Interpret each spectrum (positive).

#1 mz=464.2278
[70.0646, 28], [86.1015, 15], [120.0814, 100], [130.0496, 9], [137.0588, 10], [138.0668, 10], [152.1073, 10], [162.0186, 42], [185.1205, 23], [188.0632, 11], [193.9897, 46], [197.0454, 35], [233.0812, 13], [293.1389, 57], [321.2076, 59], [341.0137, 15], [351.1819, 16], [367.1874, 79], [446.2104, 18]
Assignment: By mass alone: 130.0496 C5H8NO3+, 120.0814 C8H10N+, 70.0646 C4H8N+. Commonly read as 120.0814 (phenylalanine immonium), 70.0646 (proline immonium), though other structures fit. No formula scored well. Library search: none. Retention 17.0 min.

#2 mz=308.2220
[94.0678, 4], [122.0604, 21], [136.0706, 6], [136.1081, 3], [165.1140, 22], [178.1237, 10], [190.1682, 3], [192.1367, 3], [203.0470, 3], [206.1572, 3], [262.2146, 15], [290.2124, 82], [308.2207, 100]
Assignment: C18H30NO3+; most likely C18H29NO3 as [M+H]+. No structure assigned. Retention 17.2 min.
Peak assignments: 122.0604 = C7H8NO+ | 165.1140 = C10H15NO+• | 178.1237 = C11H16NO+ | 290.2124 = C18H28NO2+ (loss of H2O) | 308.2207 = C18H30NO3+ (precursor)
Structure candidates for C18H29NO3 [M+H]+, most likely first: O=C(O)CC1(CN2CC3(CCCCC3)CC2=O)CCCCC1 (0.32) | 1-hydroxy-12-(5-hydroxy-6-methylpyridin-2-yl)dodecan-6-one, Cc1nc(CCCCCCC(=O)CCCCCO)ccc1O (0.16) | something else (0.52)

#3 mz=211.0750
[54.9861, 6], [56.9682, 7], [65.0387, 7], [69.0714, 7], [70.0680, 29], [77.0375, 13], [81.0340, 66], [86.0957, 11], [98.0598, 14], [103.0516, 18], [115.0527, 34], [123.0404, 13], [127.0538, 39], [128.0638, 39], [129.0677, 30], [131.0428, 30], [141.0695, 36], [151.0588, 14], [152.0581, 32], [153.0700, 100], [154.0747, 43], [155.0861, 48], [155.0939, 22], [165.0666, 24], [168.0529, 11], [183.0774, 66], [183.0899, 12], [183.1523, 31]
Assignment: By mass alone: 155.0861 C12H11+, 86.0957 C5H12N+, 65.0387 C5H5+. No formula scored well. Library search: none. Retention 17.2 min.

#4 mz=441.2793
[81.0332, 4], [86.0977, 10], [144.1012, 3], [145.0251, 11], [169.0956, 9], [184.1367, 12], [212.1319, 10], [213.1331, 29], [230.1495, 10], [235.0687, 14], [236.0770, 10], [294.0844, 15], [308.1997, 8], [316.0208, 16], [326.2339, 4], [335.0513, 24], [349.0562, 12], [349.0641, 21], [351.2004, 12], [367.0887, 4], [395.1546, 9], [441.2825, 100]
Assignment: Best ion formula, uncertain: C22H38N3O6+. The selected precursor is its M+1 isotope peak. Retention 17.1 min.

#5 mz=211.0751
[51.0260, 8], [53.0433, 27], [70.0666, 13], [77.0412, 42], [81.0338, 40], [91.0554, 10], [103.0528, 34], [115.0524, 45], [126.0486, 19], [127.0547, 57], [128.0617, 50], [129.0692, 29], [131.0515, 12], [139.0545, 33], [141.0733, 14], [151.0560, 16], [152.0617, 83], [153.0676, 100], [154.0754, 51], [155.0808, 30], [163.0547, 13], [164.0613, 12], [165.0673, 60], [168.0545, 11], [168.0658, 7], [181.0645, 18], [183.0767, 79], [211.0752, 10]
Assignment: Mass differences fit CH2O to 181.0645. By mass alone: 127.0547 C10H7+, 91.0554 C7H7+. No formula scored well. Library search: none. Retention 17.1 min.

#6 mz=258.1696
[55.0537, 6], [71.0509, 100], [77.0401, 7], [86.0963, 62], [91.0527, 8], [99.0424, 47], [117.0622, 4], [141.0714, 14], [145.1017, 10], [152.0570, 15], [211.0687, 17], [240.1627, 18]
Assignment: Composition C13H24NO4+; not identified further. This scan alone may not settle the call. Some main peaks are unassigned, so the spectrum may be mixed. Retention 17.4 min.

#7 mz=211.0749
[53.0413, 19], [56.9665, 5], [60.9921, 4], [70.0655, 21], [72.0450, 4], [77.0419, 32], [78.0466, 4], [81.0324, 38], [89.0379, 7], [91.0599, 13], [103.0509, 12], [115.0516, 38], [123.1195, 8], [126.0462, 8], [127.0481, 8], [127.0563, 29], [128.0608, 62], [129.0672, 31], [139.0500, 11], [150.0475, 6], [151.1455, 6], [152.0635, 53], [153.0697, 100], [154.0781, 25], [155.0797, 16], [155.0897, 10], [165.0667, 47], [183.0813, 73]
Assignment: Mass differences fit CO to 183.0813. By mass alone: 70.0655 C4H8N+. Commonly read as 70.0655 (proline immonium), though other structures fit. No formula scored well. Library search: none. Retention 17.1 min.

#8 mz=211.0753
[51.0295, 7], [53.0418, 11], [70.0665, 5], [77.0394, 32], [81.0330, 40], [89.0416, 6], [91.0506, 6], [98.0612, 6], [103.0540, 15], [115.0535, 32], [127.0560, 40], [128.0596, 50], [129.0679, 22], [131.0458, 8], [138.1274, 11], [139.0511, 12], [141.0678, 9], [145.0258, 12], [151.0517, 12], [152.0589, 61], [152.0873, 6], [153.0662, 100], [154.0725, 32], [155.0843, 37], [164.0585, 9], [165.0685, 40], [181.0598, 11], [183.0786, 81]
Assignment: Composition C14H11O2+; not identified further. This scan alone may not settle the call. Some main peaks are unassigned, so the spectrum may be mixed. Retention 17.2 min.

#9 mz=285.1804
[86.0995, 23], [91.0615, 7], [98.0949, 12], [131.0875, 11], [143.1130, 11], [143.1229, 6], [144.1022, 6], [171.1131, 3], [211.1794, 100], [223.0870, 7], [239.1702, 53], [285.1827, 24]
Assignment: Best ion formula, uncertain: C14H25N2O4+. This scan alone may not settle the call. Retention 17.2 min.

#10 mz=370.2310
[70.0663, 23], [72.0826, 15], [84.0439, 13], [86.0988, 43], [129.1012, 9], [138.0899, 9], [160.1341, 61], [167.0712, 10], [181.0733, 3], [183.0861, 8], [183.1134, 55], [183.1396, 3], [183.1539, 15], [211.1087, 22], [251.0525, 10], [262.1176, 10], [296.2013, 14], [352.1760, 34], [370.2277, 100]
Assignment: By mass alone: 160.1341 C8H18NO2+, 70.0663 C4H8N+. Commonly read as 70.0663 (proline immonium), though other structures fit. No formula scored well. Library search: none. Retention 17.2 min.

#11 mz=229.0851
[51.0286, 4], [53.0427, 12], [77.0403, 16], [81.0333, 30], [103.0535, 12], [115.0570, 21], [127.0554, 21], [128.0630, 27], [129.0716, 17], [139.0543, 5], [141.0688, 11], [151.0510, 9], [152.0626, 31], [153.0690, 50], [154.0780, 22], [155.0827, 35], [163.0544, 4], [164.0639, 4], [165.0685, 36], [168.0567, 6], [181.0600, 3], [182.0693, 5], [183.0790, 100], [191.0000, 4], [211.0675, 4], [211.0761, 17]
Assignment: Composition C14H13O3+; not identified further. This ion alone may not settle the call. Retention 17.2 min.

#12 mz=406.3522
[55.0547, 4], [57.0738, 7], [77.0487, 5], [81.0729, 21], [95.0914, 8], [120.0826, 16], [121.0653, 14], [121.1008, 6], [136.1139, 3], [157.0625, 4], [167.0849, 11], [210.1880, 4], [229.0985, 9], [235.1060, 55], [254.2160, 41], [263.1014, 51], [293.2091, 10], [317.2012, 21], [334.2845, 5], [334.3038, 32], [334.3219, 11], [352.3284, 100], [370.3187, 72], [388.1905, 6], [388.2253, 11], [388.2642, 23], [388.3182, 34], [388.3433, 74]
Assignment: Mass differences fit H2O to 388.3433. By mass alone: 121.1008 C9H13+. No formula scored well. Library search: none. Retention 17.3 min.

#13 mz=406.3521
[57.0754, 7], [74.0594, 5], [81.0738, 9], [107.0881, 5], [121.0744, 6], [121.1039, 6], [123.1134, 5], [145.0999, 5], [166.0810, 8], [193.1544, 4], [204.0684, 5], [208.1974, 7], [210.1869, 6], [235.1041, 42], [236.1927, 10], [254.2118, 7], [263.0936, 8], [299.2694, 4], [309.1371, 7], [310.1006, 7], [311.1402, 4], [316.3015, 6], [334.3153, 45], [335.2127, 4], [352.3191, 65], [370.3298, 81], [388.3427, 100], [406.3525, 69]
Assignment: C22H48NO5+; most likely C22H47NO5 as [M+H]+. No structure assigned. Retention 17.3 min.
Peak assignments: 74.0594 = C3H8NO+ | 210.1869 = C13H24NO+ | 316.3015 = C22H38N+ (loss of H10O5) | 370.3298 = C22H44NO3+ (loss of 2 H2O) | 388.3427 = C22H46NO4+ (loss of H2O) | 406.3525 = C22H48NO5+ (precursor)
Structure candidates for C22H47NO5 [M+H]+, most likely first: 2-amino-12,16-dimethylicosane-3,5,10,14,15-pentol, CCCCC(C)C(O)C(O)CC(C)CC(O)CCCCC(O)CC(O)C(C)N (0.38) | something else (0.62)

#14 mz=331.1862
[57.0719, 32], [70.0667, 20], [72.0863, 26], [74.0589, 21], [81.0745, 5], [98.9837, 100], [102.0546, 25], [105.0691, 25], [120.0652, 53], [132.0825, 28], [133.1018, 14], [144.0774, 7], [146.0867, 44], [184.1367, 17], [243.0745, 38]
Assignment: By mass alone: 133.1018 C10H13+, 120.0652 C4H10NO3+, 102.0546 C4H8NO2+. No formula scored well. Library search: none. Retention 17.0 min.

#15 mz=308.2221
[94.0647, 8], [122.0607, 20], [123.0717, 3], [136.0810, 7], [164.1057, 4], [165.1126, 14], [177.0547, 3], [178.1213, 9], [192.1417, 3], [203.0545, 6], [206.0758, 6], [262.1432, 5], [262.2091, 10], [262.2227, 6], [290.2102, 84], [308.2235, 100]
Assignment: C18H30NO3+; most likely C18H29NO3 as [M+H]+. No structure assigned. Retention 17.2 min.
Peak assignments: 94.0647 = C6H8N+ | 122.0607 = C7H8NO+ | 290.2102 = C18H28NO2+ (loss of H2O) | 308.2235 = C18H30NO3+ (precursor)
Structure candidates for C18H29NO3 [M+H]+, most likely first: O=C(O)CC1(CN2CC3(CCCCC3)CC2=O)CCCCC1 (0.09) | 1-hydroxy-12-(5-hydroxy-6-methylpyridin-2-yl)dodecan-6-one, Cc1nc(CCCCCCC(=O)CCCCCO)ccc1O (0.06) | something else (0.85)

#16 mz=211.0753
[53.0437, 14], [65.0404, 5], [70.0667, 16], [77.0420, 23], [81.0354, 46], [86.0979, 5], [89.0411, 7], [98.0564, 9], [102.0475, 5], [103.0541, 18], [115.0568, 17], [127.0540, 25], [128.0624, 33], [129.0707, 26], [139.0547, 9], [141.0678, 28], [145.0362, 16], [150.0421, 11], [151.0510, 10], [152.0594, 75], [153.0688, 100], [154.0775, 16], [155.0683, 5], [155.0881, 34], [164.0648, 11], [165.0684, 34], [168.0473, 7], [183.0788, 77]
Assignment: By mass alone: 129.0707 C10H9+, 127.0540 C10H7+, 103.0541 C8H7+. No formula scored well. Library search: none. Retention 17.2 min.

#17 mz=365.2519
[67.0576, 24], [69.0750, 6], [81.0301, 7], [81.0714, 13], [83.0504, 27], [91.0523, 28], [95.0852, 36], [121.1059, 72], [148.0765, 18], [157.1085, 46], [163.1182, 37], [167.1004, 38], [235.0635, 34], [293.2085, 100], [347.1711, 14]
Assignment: By mass alone: 95.0852 C7H11+, 83.0504 C5H7O+. No formula scored well. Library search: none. Retention 17.4 min.

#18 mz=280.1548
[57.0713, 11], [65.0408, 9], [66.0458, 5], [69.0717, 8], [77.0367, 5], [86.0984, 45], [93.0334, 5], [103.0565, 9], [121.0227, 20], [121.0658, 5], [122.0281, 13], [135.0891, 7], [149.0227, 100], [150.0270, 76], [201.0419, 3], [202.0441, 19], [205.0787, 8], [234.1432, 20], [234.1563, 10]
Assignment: Best ion formula, uncertain: C15H22NO4+. Some main peaks are unassigned, so the spectrum may be mixed. Retention 17.3 min.

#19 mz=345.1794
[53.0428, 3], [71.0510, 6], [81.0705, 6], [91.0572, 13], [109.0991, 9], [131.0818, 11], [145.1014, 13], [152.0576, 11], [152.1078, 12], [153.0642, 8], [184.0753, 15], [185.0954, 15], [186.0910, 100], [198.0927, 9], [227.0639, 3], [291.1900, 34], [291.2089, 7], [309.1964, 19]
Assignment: Best ion formula, uncertain: C19H25N2O4+. Retention 17.4 min.
Peak assignments: 81.0705 = C6H9+ | 131.0818 = C5H11N2O2+ | 145.1014 = C11H13+ | 152.0576 = C7H8N2O2+• | 152.1078 = C9H14NO+ | 184.0753 = C12H10NO+ | 185.0954 = C13H13O+ | 186.0910 = C12H12NO+ | 198.0927 = C13H12NO+

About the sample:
Source given for the study: vinegar
Instrument: Agilent 5977B,  TripleTOF5600
Material: commercial vinegar
Title: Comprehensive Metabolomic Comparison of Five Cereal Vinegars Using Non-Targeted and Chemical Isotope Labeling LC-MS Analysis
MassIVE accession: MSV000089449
